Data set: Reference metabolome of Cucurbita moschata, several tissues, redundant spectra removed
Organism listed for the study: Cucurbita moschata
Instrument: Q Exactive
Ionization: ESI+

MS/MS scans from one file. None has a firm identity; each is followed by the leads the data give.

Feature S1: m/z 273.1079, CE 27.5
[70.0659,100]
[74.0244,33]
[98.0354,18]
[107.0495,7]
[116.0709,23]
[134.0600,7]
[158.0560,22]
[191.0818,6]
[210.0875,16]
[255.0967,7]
Tentative composition C11H17N2O6+. Estimated probability 0.82.
Peaks: 70.0659 C4H8N+ | 74.0244 C2H4NO2+ | 107.0495 C7H7O+ | 116.0709 C5H10NO2+ | 134.0600 C8H8NO+ | 191.0818 C10H11N2O2+ (CH6O4 lost)

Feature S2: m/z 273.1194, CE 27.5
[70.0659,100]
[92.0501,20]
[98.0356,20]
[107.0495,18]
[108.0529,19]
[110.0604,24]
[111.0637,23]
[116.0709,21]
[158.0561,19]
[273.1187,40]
Small ions: 116.0709 C5H10NO2+, 110.0604 C6H8NO+, 107.0495 C7H7O+, 98.0356 C3H4N3O+, 92.0501 C6H6N+. No confident formula. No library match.

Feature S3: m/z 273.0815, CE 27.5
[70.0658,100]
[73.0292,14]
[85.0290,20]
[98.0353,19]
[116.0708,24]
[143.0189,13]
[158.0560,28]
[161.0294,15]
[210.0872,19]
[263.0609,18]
Small ions: 116.0708 C5H10NO2+, 98.0353 C3H4N3O+, 85.0290 C4H5O2+, 70.0658 C4H8N+. Commonly read as 70.0658 (proline immonium), though other structures fit. No confident formula. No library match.

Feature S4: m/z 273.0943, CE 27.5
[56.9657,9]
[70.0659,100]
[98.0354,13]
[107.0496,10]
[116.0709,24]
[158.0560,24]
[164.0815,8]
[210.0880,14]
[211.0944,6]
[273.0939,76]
Small ions: 116.0709 C5H10NO2+, 107.0496 C7H7O+, 98.0354 C3H4N3O+. No confident formula. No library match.

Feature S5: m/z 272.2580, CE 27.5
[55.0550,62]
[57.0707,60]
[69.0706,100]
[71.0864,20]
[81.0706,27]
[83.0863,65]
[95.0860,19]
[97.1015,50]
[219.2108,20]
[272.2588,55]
C16H34NO2+; most likely C16H30O2 as [M+NH4]+. No structure assigned. Estimated probability 0.77.
Peaks: 55.0550 C4H7+ | 57.0707 C4H9+ | 69.0706 C5H9+ | 71.0864 C5H11+ | 81.0706 C6H9+ | 83.0863 C6H11+ | 95.0860 C7H11+ | 97.1015 C7H13+ | 219.2108 C16H27+ (2 H2O + NH3 lost) | 272.2588 C16H34NO2+ precursor

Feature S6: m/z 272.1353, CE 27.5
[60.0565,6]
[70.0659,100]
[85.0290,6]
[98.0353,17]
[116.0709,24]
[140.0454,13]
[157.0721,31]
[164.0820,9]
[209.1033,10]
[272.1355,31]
C10H18N5O4+; most likely C10H17N5O4 as [M+H]+. No structure assigned. Likely class: Carboxylic acids and derivatives. Estimated probability 0.80.
Peaks: 70.0659 C4H8N+ | 85.0290 C4H5O2+ | 98.0353 C3H4N3O+ | 116.0709 C5H10NO2+ | 140.0454 C5H6N3O2+ | 157.0721 C5H9N4O2+ | 164.0820 C8H10N3O+ | 209.1033 C9H13N4O2+ (CH5NO2 lost) | 272.1355 C10H18N5O4+ precursor

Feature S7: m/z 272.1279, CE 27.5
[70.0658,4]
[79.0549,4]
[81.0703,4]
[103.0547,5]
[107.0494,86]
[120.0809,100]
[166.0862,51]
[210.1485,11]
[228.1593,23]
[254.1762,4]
Tentatively 2-[(2-hydroxyphenyl)methylamino]-3-phenylpropanoic acid, O=C(O)C(Cc1ccccc1)NCc1ccccc1O or a related isomer (C16H17NO3, [M+H]+). Likely class: Carboxylic acids and derivatives. Estimated probability 0.58.
Peaks: 81.0703 C6H9+ | 103.0547 C8H7+ | 107.0494 C7H7O+ | 120.0809 C8H10N+ | 166.0862 C9H12NO2+
Candidates for C16H17NO3 [M+H]+, with the chance of each: 2-[(2-hydroxyphenyl)methylamino]-3-phenylpropanoic acid, O=C(O)C(Cc1ccccc1)NCc1ccccc1O 0.18 | 2-[(4-hydroxyphenyl)methylamino]-3-phenylpropanoic acid, O=C(O)C(Cc1ccccc1)NCc1ccc(O)cc1 0.03 | other 0.79

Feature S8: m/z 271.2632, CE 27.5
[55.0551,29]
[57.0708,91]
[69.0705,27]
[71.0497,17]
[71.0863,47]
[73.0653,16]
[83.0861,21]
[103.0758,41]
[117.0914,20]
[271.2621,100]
Small ions: 117.0914 C6H13O2+, 103.0758 C5H11O2+, 83.0861 C6H11+, 73.0653 C4H9O+, 71.0497 C4H7O+, 69.0705 C5H9+. No confident formula. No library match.

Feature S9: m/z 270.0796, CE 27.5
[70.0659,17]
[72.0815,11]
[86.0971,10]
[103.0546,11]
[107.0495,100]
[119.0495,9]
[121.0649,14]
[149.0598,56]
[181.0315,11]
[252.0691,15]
Tentative composition C12H16NO4S+. Likely class: Carboxylic acids and derivatives. Estimated probability 0.86.
Peaks: 70.0659 C4H8N+ | 72.0815 C4H10N+ | 86.0971 C5H12N+ | 103.0546 C8H7+ | 107.0495 C7H7O+ | 119.0495 C8H7O+ | 121.0649 C8H9O+ | 149.0598 C9H9O2+ | 181.0315 C9H9O2S+ (C3H7NO2 lost) | 252.0691 C12H14NO3S+ (H2O lost)

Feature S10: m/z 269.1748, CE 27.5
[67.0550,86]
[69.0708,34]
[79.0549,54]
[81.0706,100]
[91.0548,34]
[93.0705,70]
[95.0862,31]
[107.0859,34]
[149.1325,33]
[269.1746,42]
Small ions: 149.1325 C11H17+, 107.0859 C8H11+, 95.0862 C7H11+, 93.0705 C7H9+, 91.0548 C7H7+, 81.0706 C6H9+, 79.0549 C6H7+. Commonly read as 91.0548 (benzyl or tropylium), though other structures fit. No confident formula. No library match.

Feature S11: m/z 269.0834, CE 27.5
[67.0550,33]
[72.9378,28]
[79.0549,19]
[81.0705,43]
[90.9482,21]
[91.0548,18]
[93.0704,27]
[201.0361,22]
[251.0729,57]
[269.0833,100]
Mass differences fit H2O to 251.0729. Small ions: 93.0704 C7H9+, 91.0548 C7H7+, 81.0705 C6H9+, 79.0549 C6H7+. Commonly read as 91.0548 (benzyl or tropylium), though other structures fit. No confident formula. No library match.

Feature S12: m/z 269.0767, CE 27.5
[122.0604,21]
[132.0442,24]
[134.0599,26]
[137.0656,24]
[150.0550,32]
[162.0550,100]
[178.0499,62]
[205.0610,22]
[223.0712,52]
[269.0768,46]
C11H13N2O6+; most likely C11H12N2O6 as [M+H]+. No structure assigned. Estimated probability 0.85.
Peaks: 122.0604 C7H8NO+ | 132.0442 C8H6NO+ | 134.0599 C8H8NO+ | 150.0550 C8H8NO2+ | 162.0550 C9H8NO2+ | 178.0499 C9H8NO3+ (C2H5NO3 lost) | 205.0610 C10H9N2O3+ (CH2O2 + H2O lost) | 223.0712 C10H11N2O4+ (CH2O2 lost) | 269.0768 C11H13N2O6+ precursor
Candidates for C11H12N2O6 [M+H]+, with the chance of each: Portulacaxanthin III, O=C(O)CN=CC=C1C=C(C(=O)O)NC(C(=O)O)C1 0.33 | other 0.67

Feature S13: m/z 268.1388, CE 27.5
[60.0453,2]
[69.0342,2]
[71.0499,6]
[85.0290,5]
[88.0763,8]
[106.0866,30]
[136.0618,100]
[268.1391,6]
Tentative composition C11H18N5O3+. Estimated probability 0.78.
Peaks: 71.0499 C4H7O+ | 85.0290 C4H5O2+ | 88.0763 C4H10NO+ | 106.0866 C4H12NO2+ | 136.0618 C5H6N5+ | 268.1391 C11H18N5O3+ precursor

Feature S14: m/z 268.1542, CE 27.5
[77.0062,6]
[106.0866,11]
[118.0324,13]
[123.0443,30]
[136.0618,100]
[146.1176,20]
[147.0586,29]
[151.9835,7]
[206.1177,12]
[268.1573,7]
Tentative composition C14H22NO4+. Estimated probability 0.59.
Peaks: 106.0866 C4H12NO2+ | 123.0443 C7H7O2+ | 136.0618 C4H10NO4+ | 146.1176 C7H16NO2+ | 206.1177 C12H16NO2+ (C2H6O2 lost) | 268.1573 C14H22NO4+ precursor

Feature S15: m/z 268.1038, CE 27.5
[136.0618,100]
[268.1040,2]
[M+H]+ of C10H13N5O4, probably Adenosine, Nc1ncnc2c1ncn2C1OC(CO)C(O)C1O. Estimated probability 0.84.
Peaks: 136.0618 C5H6N5+ protonated adenine | 268.1040 C10H14N5O4+ precursor
Candidates for C10H13N5O4 [M+H]+, with the chance of each: Adenosine, Nc1ncnc2c1ncn2C1OC(CO)C(O)C1O 0.84 | other 0.16

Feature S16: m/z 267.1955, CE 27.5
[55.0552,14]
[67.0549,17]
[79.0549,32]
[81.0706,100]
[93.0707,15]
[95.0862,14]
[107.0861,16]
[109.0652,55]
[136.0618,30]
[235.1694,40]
A weak lead: FA 15:3;O methyl ester, C16H26O3, [M+H]+. Estimated probability 0.56.
Peaks: 55.0552 C4H7+ | 67.0549 C5H7+ | 79.0549 C6H7+ | 81.0706 C6H9+ | 93.0707 C7H9+ | 95.0862 C7H11+ | 107.0861 C8H11+ | 109.0652 C7H9O+ | 235.1694 C15H23O2+ (CH4O lost)

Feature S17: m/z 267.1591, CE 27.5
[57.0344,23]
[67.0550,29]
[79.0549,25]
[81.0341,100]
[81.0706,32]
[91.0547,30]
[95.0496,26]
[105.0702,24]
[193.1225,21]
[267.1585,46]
C15H23O4+; most likely C15H22O4 as [M+H]+. No structure assigned. Estimated probability 0.74.
Peaks: 57.0344 C3H5O+ | 67.0550 C5H7+ | 79.0549 C6H7+ | 81.0341 C5H5O+ | 81.0706 C6H9+ | 91.0547 C7H7+ | 95.0496 C6H7O+ | 105.0702 C8H9+ | 193.1225 C12H17O2+ (C3H6O2 lost) | 267.1585 C15H23O4+ precursor
Candidates for C15H22O4 [M+H]+, with the chance of each: O=C(CCCCCCCc1ccco1)OCC1CO1 (in silico) 0.14 | other 0.86

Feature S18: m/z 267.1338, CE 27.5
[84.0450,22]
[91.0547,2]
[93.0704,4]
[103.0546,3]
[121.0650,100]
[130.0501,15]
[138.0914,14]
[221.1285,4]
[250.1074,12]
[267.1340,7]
[M+H]+ of C13H18N2O4, probably gamma-glutamyltyramine, NC(CCC(=O)NCCc1ccc(O)cc1)C(=O)O. Estimated probability 0.72.
Peaks: 84.0450 C4H6NO+ | 93.0704 C7H9+ | 121.0650 C8H9O+ (piece *CCc1ccc(O)cc1) | 130.0501 C5H8NO3+ (piece *C(=O)CCC(N)C(=O)O) | 138.0914 C8H12NO+ (piece *NCCc1ccc(O)cc1) | 250.1074 C13H16NO4+ (NH3 lost) | 267.1340 C13H19N2O4+ precursor
Candidates for C13H18N2O4 [M+H]+, with the chance of each: gamma-glutamyltyramine, NC(CCC(=O)NCCc1ccc(O)cc1)C(=O)O 0.72 | NC(=O)CCC(NCCc1ccc(O)cc1)C(=O)O 0.03 | other 0.25

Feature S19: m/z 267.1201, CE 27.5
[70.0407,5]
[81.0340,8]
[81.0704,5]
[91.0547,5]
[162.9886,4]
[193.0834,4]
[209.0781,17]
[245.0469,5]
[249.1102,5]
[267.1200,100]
Tentative composition C12H20NaO5+. Estimated probability 0.61.
Peaks: 81.0340 C5H5O+ | 81.0704 C6H9+ | 91.0547 C7H7+ | 193.0834 C9H14NaO3+ (C3H6O2 lost) | 209.0781 C9H14NaO4+ (C3H6O lost) | 249.1102 C12H18NaO4+ (H2O lost) | 267.1200 C12H20NaO5+ precursor

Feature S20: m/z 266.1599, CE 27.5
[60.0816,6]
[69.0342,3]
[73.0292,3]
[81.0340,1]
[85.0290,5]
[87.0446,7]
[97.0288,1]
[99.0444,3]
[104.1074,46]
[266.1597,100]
Tentatively C[N+](C)(C)CCOC1OC(CO)C(O)C(O)C1O or a related isomer (C11H24NO6, [M]+). Likely class: Organooxygen compounds. Estimated probability 0.51.
Peaks: 60.0816 C3H10N+ | 69.0342 C4H5O+ | 73.0292 C3H5O2+ | 85.0290 C4H5O2+ | 87.0446 C4H7O2+ | 99.0444 C5H7O2+ | 104.1074 C5H14NO+ | 266.1597 C11H24NO6+ precursor
Candidates for C11H24NO6 [M]+, with the chance of each: C[N+](C)(C)CCOC1OC(CO)C(O)C(O)C1O 0.51 | C[N+](C)(C)CCOCC1OC(O)C(O)C(O)C1O 0.07 | other 0.42

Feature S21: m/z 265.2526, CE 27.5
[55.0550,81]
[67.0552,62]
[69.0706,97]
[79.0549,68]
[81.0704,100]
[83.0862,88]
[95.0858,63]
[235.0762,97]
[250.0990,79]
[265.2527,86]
C18H33O+; most likely C18H34O2 as [M+H-H2O]+. No structure assigned. Likely class: Fatty Acyls. Estimated probability 0.86.
Peaks: 55.0550 C4H7+ | 67.0552 C5H7+ | 69.0706 C5H9+ | 79.0549 C6H7+ | 81.0704 C6H9+ | 83.0862 C6H11+ | 95.0858 C7H11+ | 265.2527 C18H33O+ precursor

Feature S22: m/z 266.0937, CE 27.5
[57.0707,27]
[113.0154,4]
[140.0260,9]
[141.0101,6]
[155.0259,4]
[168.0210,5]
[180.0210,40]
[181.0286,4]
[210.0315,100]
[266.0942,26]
Mass differences fit C4H8 to 210.0315. Tentative formulas, best first: C13H17NO3P+ 0.79. Top candidate: [M+H]+ of C13H16NO3P. If C13H17NO3P+: peaks explained: 210.0315 C9H9NO3P+, 57.0707 C4H9+. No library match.

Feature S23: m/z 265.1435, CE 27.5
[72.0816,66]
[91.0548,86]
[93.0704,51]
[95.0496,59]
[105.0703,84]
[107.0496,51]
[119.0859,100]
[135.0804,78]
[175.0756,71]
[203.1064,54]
Mass differences fit C6H10O4 to 119.0859. Small ions: 135.0804 C9H11O+, 119.0859 C9H11+, 107.0496 C7H7O+, 105.0703 C8H9+, 95.0496 C6H7O+, 93.0704 C7H9+, 91.0548 C7H7+. Commonly read as 91.0548 (benzyl or tropylium), though other structures fit. No confident formula. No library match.

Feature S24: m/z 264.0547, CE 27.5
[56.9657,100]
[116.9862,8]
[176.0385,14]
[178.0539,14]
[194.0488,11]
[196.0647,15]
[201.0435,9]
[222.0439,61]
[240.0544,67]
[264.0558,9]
Probably not a sample metabolite as such: calcium adduct ion, CaC11H14NO4+. Estimated probability 0.88.

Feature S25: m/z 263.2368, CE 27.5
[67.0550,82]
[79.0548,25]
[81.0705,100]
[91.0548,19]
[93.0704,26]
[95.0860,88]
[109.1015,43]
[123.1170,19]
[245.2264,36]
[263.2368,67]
The ion is C18H31O+. Likely class: Fatty Acyls. Estimated probability 1.00.
Peaks: 67.0550 C5H7+ | 79.0548 C6H7+ | 81.0705 C6H9+ | 91.0548 C7H7+ | 93.0704 C7H9+ | 95.0860 C7H11+ | 109.1015 C8H13+ | 123.1170 C9H15+ | 245.2264 C18H29+ (H2O lost) | 263.2368 C18H31O+ precursor

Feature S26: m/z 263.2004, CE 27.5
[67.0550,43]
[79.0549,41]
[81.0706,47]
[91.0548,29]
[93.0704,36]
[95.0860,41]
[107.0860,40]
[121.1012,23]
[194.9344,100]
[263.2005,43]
Small ions: 121.1012 C9H13+, 107.0860 C8H11+, 95.0860 C7H11+, 93.0704 C7H9+, 91.0548 C7H7+, 81.0706 C6H9+, 79.0549 C6H7+. Commonly read as 91.0548 (benzyl or tropylium), though other structures fit. No confident formula. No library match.

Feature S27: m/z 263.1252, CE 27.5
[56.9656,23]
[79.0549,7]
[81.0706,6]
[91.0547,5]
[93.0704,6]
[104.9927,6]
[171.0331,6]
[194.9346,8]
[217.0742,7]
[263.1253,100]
Small ions: 93.0704 C7H9+, 91.0547 C7H7+, 81.0706 C6H9+, 79.0549 C6H7+. Commonly read as 91.0547 (benzyl or tropylium), though other structures fit. No confident formula. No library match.

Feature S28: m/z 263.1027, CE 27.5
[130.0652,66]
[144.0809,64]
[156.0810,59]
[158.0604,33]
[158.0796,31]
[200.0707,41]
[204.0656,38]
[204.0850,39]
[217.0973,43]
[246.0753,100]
The ion is C13H15N2O4+. Estimated probability 0.91.
Peaks: 130.0652 C9H8N+ | 144.0809 C10H10N+ | 156.0810 C11H10N+ | 158.0604 C10H8NO+ | 200.0707 C12H10NO2+ (CH5NO2 lost) | 204.0656 C11H10NO3+ (C2H5NO lost) | 217.0973 C12H13N2O2+ (CH2O2 lost)

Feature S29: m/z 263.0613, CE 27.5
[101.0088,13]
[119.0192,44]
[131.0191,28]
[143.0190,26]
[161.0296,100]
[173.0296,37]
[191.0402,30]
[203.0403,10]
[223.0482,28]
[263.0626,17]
Mass differences fit C2H4O2 to 203.0403, C5H8O4 to 131.0191, C6H10O5 to 101.0088. No confident formula. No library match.

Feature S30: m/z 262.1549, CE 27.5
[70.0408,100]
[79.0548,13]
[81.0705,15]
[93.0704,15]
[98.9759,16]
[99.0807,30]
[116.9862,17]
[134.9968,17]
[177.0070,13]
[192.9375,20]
C14H20N3O2+; most likely C14H19N3O2 as [M+H]+. No structure assigned. Estimated probability 0.80.
Peaks: 79.0548 C6H7+ | 81.0705 C6H9+ | 93.0704 C7H9+ | 99.0807 C6H11O+
Candidates for C14H19N3O2 [M+H]+, with the chance of each: 3,3-dimethyl-1-phenoxy-1-(1,2,4-triazol-1-yl)butan-2-ol, CC(C)(C)C(O)C(Oc1ccccc1)n1cncn1 0.14 | other 0.86

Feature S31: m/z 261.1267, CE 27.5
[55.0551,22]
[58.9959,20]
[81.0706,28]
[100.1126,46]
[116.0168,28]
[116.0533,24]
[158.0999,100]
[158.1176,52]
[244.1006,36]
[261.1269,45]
Tentatively 2-[(2-pentyl-1,3-thiazolidine-4-carbonyl)amino]acetic acid, CCCCCC1NC(C(=O)NCC(=O)O)CS1 or a related isomer (C11H20N2O3S, [M+H]+). Estimated probability 0.65.
Peaks: 55.0551 C4H7+ | 58.9959 C2H3S+ | 81.0706 C6H9+ | 100.1126 C6H14N+ | 116.0168 C4H6NOS+ | 116.0533 C5H10NS+ | 158.0999 C8H16NS+ | 158.1176 C8H16NO2+ | 244.1006 C11H18NO3S+ (NH3 lost) | 261.1269 C11H21N2O3S+ precursor
Candidates for C11H20N2O3S [M+H]+, with the chance of each: 2-[(2-pentyl-1,3-thiazolidine-4-carbonyl)amino]acetic acid, CCCCCC1NC(C(=O)NCC(=O)O)CS1 0.65 | other 0.35

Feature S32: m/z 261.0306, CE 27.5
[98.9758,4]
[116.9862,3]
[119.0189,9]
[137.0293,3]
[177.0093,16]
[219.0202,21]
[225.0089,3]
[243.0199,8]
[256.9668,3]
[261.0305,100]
Mass differences fit H2O to 243.0199, C2H2O to 219.0202. No confident formula. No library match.

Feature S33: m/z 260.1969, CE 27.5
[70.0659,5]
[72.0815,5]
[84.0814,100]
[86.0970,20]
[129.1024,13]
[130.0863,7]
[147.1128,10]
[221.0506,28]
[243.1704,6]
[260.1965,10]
Tentatively H-Lys-Leu-OH, CC(C)CC(NC(=O)C(N)CCCCN)C(=O)O or a related isomer (C12H25N3O3, [M+H]+). Estimated probability 0.55.
Peaks: 70.0659 C4H8N+ | 72.0815 C4H10N+ | 84.0814 C5H10N+ | 86.0970 C5H12N+ | 129.1024 C6H13N2O+ | 130.0863 C6H12NO2+ | 147.1128 C6H15N2O2+ | 243.1704 C12H23N2O3+ (NH3 lost) | 260.1965 C12H26N3O3+ precursor
Candidates for C12H25N3O3 [M+H]+, with the chance of each: H-Lys-Leu-OH, CC(C)CC(NC(=O)C(N)CCCCN)C(=O)O 0.55 | Lysyl-Isoleucine, CCC(C)C(NC(=O)C(N)CCCCN)C(=O)O 0.04 | other 0.41

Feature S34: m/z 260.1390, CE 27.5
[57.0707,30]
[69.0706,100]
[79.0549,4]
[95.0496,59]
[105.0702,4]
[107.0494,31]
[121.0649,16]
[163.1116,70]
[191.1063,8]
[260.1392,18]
C14H18N3O2+; most likely C14H17N3O2 as [M+H]+. No structure assigned. Estimated probability 0.81.
Peaks: 57.0707 C4H9+ | 69.0706 C5H9+ | 79.0549 C6H7+ | 95.0496 C6H7O+ | 105.0702 C8H9+ | 107.0494 C7H7O+ | 121.0649 C8H9O+ | 163.1116 C11H15O+ (C3H3N3O lost) | 191.1063 C12H15O2+ (C2H3N3 lost) | 260.1392 C14H18N3O2+ precursor
